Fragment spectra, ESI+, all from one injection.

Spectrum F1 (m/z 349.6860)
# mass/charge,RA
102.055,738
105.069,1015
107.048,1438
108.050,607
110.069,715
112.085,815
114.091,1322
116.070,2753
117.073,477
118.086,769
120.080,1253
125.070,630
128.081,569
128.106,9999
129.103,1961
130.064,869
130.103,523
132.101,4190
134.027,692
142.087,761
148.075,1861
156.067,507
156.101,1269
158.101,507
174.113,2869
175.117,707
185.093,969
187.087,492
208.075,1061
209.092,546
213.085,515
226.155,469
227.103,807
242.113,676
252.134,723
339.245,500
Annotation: Fragments with one fitting formula: 129.103 C6H13N2O+, 118.086 C5H12NO2+, 116.070 C5H10NO2+, 102.055 C4H8NO2+. Eluted at 232 s.

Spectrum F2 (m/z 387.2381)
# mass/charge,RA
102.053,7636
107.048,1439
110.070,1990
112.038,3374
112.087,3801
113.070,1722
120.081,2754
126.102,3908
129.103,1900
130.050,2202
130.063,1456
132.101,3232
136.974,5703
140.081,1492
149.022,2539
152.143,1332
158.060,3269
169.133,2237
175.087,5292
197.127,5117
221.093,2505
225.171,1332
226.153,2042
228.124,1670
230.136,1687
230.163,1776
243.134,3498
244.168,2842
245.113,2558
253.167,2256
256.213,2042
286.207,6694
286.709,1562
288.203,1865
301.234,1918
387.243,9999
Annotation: Fragments with one fitting formula: 152.143 C10H18N+, 129.103 C6H13N2O+, 102.053 C4H8NO2+. Eluted at 222 s.

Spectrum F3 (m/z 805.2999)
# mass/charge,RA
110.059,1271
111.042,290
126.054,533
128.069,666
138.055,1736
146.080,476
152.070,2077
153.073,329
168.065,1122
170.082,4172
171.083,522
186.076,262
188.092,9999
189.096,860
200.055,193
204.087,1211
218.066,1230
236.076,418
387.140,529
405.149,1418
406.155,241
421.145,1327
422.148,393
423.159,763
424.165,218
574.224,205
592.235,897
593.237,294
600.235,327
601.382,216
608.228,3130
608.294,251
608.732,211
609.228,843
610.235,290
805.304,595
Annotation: Best ion formula, uncertain: C31H53N2O22+. Estimated probability 0.69. Eluted at 221 s.
Peak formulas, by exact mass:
  m/z 805.304 precursor
  m/z 608.228 C29H38NO13+ loss of C2H15NO9
  m/z 236.076 C8H14NO7+
  m/z 218.066 C8H12NO6+
  m/z 204.087 C8H14NO5+
  m/z 188.092 C8H14NO4+
  m/z 170.082 C8H12NO3+
  m/z 168.065 C8H10NO3+
  m/z 152.070 C8H10NO2+
  m/z 146.080 C6H12NO3+
  m/z 138.055 C7H8NO2+
  m/z 128.069 C6H10NO2+
  m/z 126.054 C6H8NO2+
  m/z 110.059 C6H8NO+

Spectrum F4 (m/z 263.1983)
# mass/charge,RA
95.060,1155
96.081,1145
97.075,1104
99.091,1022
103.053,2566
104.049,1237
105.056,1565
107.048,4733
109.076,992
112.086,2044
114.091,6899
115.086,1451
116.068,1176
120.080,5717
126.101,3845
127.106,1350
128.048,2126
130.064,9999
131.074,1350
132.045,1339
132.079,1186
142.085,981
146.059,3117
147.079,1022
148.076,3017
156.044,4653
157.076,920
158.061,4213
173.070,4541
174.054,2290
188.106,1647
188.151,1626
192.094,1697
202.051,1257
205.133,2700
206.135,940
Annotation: Fragments with one fitting formula: 115.086 C5H11N2O+, 99.091 C5H11N2+. Eluted at 233 s.

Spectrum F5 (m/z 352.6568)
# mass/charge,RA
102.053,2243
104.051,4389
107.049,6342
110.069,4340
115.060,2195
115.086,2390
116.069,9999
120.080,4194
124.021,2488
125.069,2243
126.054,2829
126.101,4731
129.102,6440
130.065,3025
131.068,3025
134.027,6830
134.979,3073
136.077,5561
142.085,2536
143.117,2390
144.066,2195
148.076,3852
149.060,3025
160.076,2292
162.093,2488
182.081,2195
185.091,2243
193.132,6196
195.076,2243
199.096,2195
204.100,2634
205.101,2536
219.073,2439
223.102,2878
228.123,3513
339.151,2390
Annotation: Fragments with one fitting formula: 116.069 C5H10NO2+, 115.086 C5H11N2O+, 102.053 C4H8NO2+. Eluted at 212 s.

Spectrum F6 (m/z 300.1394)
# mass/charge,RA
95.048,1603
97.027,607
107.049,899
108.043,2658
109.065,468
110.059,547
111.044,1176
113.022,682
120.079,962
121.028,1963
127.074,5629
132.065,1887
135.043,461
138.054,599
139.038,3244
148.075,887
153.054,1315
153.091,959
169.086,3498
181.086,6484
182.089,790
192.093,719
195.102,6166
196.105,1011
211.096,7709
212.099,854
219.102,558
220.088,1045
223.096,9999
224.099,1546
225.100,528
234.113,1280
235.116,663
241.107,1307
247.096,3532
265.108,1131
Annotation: Ranked ion formulas (unconfirmed): C14H22NO6+ (90% of fragment height). Eluted at 122 s.

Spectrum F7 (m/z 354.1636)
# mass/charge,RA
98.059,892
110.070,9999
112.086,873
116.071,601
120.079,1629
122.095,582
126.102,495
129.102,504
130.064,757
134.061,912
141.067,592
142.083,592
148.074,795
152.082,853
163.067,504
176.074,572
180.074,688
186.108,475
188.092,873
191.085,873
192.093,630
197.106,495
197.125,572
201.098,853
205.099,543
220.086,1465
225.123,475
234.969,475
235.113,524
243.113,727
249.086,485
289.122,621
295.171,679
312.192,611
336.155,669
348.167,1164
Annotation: Ranked ion formulas (unconfirmed): C16H24N3O6+ (87% of fragment height). Fragments with one fitting formula: 116.071 C5H10NO2+. Eluted at 118 s.

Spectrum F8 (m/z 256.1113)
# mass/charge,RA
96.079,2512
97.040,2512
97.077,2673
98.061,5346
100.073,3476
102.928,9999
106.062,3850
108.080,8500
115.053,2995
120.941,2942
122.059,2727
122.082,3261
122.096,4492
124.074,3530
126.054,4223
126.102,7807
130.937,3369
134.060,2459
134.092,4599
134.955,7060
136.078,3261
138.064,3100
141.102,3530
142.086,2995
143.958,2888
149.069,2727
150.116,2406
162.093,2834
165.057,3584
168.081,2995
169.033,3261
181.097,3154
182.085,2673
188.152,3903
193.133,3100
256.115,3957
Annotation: Fragments with one fitting formula: 122.096 C8H12N+, 98.061 C5H8NO+, 97.077 C5H9N2+, 97.040 C4H5N2O+. Eluted at 114 s.

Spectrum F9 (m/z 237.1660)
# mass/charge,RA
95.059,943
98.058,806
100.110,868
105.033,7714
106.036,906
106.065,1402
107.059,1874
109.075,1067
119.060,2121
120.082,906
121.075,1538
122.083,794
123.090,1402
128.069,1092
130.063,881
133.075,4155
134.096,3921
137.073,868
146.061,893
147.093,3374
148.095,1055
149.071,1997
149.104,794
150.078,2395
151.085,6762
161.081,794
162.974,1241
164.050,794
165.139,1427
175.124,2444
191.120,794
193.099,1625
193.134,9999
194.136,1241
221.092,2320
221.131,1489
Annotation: Fragments with one fitting formula: 100.110 C6H14N+. Eluted at 228 s.

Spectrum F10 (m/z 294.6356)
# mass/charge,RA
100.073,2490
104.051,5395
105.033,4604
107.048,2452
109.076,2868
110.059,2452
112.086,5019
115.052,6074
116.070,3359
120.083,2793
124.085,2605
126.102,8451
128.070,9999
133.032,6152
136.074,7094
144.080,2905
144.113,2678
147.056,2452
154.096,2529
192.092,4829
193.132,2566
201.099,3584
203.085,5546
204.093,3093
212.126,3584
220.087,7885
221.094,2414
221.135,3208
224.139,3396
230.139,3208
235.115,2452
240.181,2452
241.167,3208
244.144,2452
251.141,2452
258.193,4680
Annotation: No confident match or formula. Eluted at 200 s.

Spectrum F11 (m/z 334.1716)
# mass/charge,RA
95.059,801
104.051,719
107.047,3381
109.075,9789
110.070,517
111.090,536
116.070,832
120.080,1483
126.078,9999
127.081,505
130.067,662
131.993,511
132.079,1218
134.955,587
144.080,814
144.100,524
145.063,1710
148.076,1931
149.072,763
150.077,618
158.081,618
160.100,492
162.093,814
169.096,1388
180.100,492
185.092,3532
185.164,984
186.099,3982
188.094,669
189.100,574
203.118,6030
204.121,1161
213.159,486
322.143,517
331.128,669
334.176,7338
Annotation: Ranked ion formulas (unconfirmed): C17H24N3O4+ (94% of fragment height). Fragments with one fitting formula: 116.070 C5H10NO2+. Eluted at 219 s.

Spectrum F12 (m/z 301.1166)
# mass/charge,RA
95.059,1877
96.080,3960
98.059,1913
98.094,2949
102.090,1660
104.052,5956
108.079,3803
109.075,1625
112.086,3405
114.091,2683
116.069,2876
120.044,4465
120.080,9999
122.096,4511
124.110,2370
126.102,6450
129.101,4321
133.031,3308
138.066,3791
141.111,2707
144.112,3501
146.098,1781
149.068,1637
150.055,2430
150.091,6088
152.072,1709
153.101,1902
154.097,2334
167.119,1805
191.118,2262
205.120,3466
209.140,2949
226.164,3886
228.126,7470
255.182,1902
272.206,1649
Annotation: Fragments with one fitting formula: 167.119 C9H15N2O+, 116.069 C5H10NO2+, 98.094 C6H12N+. Eluted at 227 s.

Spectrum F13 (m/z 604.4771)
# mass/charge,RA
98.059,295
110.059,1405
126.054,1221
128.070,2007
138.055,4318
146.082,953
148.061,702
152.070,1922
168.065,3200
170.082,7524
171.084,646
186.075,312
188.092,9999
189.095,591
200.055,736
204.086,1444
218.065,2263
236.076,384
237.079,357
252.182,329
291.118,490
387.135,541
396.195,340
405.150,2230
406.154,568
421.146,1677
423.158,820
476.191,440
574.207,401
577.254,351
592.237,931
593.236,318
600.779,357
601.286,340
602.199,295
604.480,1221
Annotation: Ranked ion formulas (unconfirmed): C33H66NO8+ (71% of fragment height). Eluted at 220 s.

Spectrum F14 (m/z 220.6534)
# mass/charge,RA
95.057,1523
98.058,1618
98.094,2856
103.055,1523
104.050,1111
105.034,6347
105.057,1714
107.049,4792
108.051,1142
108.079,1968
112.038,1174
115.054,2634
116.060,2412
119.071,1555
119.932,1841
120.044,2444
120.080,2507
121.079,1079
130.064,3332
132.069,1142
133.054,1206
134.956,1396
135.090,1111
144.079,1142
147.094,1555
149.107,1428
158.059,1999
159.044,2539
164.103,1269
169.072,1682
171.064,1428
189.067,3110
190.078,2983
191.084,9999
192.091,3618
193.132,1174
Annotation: Not annotated. Eluted at 230 s.

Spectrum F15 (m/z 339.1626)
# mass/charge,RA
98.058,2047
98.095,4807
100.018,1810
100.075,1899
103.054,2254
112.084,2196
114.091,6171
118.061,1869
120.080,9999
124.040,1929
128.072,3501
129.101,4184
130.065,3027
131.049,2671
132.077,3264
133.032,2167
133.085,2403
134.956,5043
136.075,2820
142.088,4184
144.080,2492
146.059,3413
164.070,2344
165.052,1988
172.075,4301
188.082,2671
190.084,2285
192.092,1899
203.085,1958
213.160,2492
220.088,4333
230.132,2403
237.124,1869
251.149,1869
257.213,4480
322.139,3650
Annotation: Losses from the precursor: NH3 to 322.139. Fragments with one fitting formula: 128.072 C6H10NO2+, 98.095 C6H12N+. Eluted at 234 s.

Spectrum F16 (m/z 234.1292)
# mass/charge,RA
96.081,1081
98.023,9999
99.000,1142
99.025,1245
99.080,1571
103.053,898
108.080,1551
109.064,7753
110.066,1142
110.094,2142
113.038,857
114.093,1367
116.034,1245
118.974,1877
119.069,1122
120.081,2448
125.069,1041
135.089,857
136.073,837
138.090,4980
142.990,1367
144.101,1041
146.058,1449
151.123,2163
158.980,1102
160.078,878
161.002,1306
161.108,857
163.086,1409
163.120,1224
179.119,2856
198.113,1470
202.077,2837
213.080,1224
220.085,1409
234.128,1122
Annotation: Fragments with one fitting formula: 96.081 C6H10N+. Eluted at 113 s.

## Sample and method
Organism: Photorhabdus or Xenorhabdus
MS platform: impact
Preparation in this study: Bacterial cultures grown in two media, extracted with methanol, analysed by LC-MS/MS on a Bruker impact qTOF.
Study design: A screen of 114 Photorhabdus and Xenorhabdus strains from Thailand, each extracted with methanol after growth in two different media. The aim is to profile the secondary metabolites of the strains.
Run details: material: bacterial culture extract; extract: methanol; method: Bruker impact qTOF LC-MS/MS
Dataset: PhotoXeno Thai screen
Keywords: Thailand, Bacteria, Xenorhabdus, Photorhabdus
